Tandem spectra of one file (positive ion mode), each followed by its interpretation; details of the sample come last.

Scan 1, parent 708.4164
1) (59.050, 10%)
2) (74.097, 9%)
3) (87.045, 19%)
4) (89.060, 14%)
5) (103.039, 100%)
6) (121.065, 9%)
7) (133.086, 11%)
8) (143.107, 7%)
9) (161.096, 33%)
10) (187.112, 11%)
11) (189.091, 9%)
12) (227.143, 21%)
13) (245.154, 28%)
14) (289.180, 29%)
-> Low-mass fragments fit 161.096 C11H13O+, 103.039 C4H7O3+, 87.045 C4H7O2+. No confident formula. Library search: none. Retention time: 7.9 min.

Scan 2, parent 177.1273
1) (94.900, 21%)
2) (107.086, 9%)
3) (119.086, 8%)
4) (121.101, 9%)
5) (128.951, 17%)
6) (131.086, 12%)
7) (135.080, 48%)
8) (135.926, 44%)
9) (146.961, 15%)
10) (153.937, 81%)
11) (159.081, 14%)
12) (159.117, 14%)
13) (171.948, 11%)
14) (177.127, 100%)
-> Losses from the precursor: H2O to 159.117, C3H6 to 135.080, C2H6O to 131.086. C12H17O+; most likely C12H16O as [M+H]+. No structure assigned. Some main peaks are unassigned, so the spectrum may be mixed. Retention time: 7.9 min.

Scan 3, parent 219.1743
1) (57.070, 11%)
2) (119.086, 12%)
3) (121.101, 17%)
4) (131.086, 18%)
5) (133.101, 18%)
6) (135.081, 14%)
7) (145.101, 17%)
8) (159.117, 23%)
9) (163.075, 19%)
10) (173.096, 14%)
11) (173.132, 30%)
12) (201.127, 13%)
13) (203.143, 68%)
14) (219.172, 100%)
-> Losses from the precursor: C2H6O to 173.132. Main product ions: 203.143 C14H19O+, 173.132 C13H17+, 159.117 C12H15+, 133.101 C10H13+. C15H23O+; most likely C15H22O as [M+H]+. No structure assigned. Retention time: 8.1 min.

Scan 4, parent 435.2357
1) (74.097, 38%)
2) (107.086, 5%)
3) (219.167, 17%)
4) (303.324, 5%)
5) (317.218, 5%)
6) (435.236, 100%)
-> Low-mass fragments fit 107.086 C8H11+, 74.097 C4H12N+. No confident formula. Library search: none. Retention time: 8.0 min.

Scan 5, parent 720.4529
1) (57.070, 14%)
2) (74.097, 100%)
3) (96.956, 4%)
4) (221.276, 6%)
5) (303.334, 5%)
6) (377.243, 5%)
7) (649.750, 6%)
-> Low-mass fragments fit 74.097 C4H12N+, 57.070 C4H9+. Formula candidates: C36H66NO13+, score 0.42. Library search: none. Retention time: 7.9 min.

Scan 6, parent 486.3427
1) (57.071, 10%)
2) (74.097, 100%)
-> Low-mass fragments fit 74.097 C4H12N+. Formula candidates: C26H48NO7+, score 0.42. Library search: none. Retention time: 8.0 min.

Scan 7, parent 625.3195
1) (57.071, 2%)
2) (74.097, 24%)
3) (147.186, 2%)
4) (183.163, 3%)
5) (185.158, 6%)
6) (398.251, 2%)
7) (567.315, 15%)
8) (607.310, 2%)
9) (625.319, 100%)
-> Ion formula C30H50NaO12+; adduct and structure open. Another ion of the same compound would help confirm this. Retention time: 7.9 min.

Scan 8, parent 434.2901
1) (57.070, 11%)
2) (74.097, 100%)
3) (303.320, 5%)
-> Low-mass fragments fit 74.097 C4H12N+, 57.070 C4H9+. Formula candidates: C25H40NO5+, score 0.73. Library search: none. Retention time: 7.9 min.

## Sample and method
Source given for the study: environmental samples
Instrument: Q Exactive
Preparation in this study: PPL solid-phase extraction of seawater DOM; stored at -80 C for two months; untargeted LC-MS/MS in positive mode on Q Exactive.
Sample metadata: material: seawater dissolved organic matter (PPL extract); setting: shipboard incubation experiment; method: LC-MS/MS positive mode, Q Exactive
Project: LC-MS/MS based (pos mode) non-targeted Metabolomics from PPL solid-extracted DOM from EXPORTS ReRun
Tags: dom, EXPORTS, Marine Metabolomics
